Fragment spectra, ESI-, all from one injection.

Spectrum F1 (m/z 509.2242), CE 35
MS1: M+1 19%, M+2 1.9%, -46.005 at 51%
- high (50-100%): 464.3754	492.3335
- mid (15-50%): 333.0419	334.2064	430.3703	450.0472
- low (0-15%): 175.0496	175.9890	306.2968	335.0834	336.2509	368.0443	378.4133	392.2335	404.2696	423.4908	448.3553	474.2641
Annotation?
Tentative composition C22H37O13-. Another ion of the same compound would help confirm this. Some main peaks are unassigned, so the spectrum may be mixed. RT = 40.8 min

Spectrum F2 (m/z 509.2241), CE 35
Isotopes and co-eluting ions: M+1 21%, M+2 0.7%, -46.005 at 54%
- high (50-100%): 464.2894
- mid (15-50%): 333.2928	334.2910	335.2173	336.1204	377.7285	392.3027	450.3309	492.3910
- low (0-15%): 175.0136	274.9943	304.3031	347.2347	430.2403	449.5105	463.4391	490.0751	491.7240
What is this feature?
Tentative composition C22H37O13-. Another ion of the same compound would help confirm this. Some main peaks are unassigned, so the spectrum may be mixed. RT = 40.8 min

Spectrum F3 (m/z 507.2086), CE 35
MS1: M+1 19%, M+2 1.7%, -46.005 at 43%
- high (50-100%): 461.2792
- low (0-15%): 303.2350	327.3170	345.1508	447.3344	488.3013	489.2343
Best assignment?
Tentative composition C22H35O13-. Another ion of the same compound would help confirm this. Some main peaks are unassigned, so the spectrum may be mixed. RT = 40.8 min

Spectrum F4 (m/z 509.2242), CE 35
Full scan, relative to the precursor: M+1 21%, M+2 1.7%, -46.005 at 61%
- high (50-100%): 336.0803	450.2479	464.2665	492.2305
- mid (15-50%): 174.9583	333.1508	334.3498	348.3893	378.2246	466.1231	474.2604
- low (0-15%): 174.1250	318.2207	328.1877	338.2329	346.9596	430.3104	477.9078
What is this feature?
Tentative composition C22H37O13-. Another ion of the same compound would help confirm this. Some main peaks are unassigned, so the spectrum may be mixed. RT = 40.9 min

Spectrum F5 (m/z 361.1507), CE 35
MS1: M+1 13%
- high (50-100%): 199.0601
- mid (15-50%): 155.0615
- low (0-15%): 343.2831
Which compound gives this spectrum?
Tentative composition C16H25O9-. Another ion of the same compound would help confirm this. RT = 40.9 min

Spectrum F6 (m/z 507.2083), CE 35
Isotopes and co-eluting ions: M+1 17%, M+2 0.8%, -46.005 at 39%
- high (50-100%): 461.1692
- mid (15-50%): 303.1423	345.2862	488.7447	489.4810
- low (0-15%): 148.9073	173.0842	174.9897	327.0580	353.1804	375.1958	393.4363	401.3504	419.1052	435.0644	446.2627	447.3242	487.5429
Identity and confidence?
Tentative composition C22H35O13-. Another ion of the same compound would help confirm this. RT = 40.9 min

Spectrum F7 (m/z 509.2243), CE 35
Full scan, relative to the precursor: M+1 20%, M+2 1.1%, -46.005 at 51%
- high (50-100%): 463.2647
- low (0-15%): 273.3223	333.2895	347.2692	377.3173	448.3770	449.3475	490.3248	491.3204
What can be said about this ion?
Composition C22H37O13-; not identified further. This scan alone may not settle the call. Some main peaks are unassigned, so the spectrum may be mixed. RT = 41.0 min

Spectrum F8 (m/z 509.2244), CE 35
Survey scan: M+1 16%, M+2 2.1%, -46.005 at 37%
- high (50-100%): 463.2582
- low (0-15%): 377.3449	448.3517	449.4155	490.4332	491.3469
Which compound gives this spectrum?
Tentative composition C22H37O13-. Another ion of the same compound would help confirm this. Some main peaks are unassigned, so the spectrum may be mixed. RT = 41.1 min

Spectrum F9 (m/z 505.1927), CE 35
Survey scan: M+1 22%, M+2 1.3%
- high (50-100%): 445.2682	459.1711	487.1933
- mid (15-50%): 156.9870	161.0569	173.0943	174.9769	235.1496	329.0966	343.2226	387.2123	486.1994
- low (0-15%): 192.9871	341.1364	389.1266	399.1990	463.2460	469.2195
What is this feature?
Tentative composition C22H33O13-. This scan alone may not settle the call. Some main peaks are unassigned, so the spectrum may be mixed. RT = 41.1 min

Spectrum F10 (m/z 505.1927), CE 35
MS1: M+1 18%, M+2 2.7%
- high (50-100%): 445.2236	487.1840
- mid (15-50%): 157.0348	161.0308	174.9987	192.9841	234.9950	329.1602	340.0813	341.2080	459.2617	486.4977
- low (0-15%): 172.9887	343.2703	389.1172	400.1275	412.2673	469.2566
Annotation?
Tentative composition C22H33O13-. This scan alone may not settle the call. RT = 41.1 min.
Fragment ions: 157.0348 C3H9O7- | 192.9841 CH5O11- | 234.9950 C3H7O12- | 329.1602 C16H25O7- (loss of C6H8O6) | 340.0813 C15H16O9-• | 487.1840 C22H31O12- (loss of H2O)

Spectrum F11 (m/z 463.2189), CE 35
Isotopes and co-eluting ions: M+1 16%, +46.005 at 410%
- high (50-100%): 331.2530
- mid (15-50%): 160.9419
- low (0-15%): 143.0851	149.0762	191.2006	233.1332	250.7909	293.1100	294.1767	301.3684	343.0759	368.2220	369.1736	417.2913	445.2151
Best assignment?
Tentative composition C21H35O11-. Another ion of the same compound would help confirm this. Some main peaks are unassigned, so the spectrum may be mixed. RT = 41.1 min

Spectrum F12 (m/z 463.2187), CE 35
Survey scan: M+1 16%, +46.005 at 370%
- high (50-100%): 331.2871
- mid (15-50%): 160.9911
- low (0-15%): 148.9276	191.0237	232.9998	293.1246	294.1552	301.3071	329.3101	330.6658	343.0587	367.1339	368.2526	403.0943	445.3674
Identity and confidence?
Tentative composition C21H35O11-. Another ion of the same compound would help confirm this. Some main peaks are unassigned, so the spectrum may be mixed. RT = 41.2 min

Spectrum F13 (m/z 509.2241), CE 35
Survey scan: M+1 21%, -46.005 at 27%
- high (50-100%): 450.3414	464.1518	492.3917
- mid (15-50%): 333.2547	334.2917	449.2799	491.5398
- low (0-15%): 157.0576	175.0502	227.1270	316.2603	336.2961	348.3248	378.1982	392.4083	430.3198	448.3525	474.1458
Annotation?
Tentative composition C22H37O13-. Some main peaks are unassigned, so the spectrum may be mixed. RT = 41.2 min

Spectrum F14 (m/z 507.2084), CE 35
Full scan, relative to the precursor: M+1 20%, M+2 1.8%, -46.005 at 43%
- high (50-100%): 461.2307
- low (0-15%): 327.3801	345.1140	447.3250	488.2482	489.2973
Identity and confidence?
Composition C22H35O13-; not identified further. This scan alone may not settle the call. Some main peaks are unassigned, so the spectrum may be mixed. RT = 41.2 min

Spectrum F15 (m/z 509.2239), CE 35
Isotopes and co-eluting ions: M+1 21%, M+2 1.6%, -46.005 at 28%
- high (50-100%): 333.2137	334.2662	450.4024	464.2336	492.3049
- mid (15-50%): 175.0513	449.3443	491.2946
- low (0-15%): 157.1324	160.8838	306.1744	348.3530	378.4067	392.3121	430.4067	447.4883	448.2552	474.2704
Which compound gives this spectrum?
Composition C22H37O13-; not identified further. This scan alone may not settle the call. Some main peaks are unassigned, so the spectrum may be mixed. RT = 41.2 min

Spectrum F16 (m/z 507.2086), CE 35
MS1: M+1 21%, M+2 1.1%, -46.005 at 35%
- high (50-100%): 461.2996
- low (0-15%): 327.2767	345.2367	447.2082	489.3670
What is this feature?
Composition C22H35O13-; not identified further. This scan alone may not settle the call. Some main peaks are unassigned, so the spectrum may be mixed. RT = 41.3 min

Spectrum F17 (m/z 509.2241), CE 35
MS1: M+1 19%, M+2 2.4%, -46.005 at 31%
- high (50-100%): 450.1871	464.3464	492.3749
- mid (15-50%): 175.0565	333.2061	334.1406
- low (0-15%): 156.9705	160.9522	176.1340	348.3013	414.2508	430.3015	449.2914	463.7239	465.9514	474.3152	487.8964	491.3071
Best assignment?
Composition C22H37O13-; not identified further. This scan alone may not settle the call. Some main peaks are unassigned, so the spectrum may be mixed. RT = 41.3 min

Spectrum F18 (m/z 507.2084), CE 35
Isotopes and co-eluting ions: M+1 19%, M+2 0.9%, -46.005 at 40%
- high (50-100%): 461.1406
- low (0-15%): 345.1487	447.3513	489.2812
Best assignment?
Composition C22H35O13-; not identified further. This scan alone may not settle the call. Some main peaks are unassigned, so the spectrum may be mixed. RT = 41.3 min

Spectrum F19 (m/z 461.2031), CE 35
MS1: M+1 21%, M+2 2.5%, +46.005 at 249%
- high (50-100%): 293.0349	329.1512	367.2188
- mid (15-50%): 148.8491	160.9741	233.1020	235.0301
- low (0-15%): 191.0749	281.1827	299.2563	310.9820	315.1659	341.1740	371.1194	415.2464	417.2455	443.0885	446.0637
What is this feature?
Tentative composition C21H33O11-. This scan alone may not settle the call. Some main peaks are unassigned, so the spectrum may be mixed. RT = 41.3 min

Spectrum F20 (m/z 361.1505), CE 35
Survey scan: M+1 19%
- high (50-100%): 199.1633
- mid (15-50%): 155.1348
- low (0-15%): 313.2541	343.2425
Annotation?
Tentative composition C16H25O9-. This scan alone may not settle the call. Some main peaks are unassigned, so the spectrum may be mixed. RT = 41.3 min

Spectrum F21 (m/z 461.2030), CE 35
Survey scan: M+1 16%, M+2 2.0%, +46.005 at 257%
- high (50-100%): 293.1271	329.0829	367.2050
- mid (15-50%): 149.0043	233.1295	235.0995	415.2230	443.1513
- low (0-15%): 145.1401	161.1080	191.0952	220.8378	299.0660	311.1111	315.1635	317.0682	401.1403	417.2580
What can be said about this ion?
Tentative composition C21H33O11-. Another ion of the same compound would help confirm this. Some main peaks are unassigned, so the spectrum may be mixed. RT = 41.3 min

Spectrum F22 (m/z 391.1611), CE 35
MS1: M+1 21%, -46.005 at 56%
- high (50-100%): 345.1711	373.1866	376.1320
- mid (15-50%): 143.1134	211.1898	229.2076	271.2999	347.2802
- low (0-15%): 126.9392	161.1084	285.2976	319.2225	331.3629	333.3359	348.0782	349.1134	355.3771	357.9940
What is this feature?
Losses from the precursor: C3H6 to 349.1134. RT = 41.4 min

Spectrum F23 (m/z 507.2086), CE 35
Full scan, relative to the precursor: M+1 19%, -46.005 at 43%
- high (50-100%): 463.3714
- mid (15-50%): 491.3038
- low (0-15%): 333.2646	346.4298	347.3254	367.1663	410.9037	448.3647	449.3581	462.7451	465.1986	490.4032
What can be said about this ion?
Tentative composition C22H35O13-. This scan alone may not settle the call. Some main peaks are unassigned, so the spectrum may be mixed. RT = 41.4 min

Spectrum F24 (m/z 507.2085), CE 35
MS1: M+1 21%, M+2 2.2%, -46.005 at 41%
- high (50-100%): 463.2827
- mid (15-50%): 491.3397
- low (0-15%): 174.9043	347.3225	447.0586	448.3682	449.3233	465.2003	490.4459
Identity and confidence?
Tentative composition C22H35O13-. This scan alone may not settle the call. Some main peaks are unassigned, so the spectrum may be mixed. RT = 41.5 min

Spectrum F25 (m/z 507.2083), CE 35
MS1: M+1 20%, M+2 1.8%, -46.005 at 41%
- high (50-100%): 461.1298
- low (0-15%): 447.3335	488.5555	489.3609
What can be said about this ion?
Tentative composition C22H35O13-. This scan alone may not settle the call. Some main peaks are unassigned, so the spectrum may be mixed. RT = 41.6 min

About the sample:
Listed for the study as a whole: Petroselinum crispum, blank sample
Mass spectrometer: LTQ-FT (Thermo Fisher Scientific)
Sample: cultivar: Paramount; treatment: greenhouse grown, 34S labeled; organism: Petroselinum crispum
Title: LC-MS analysis of parsley
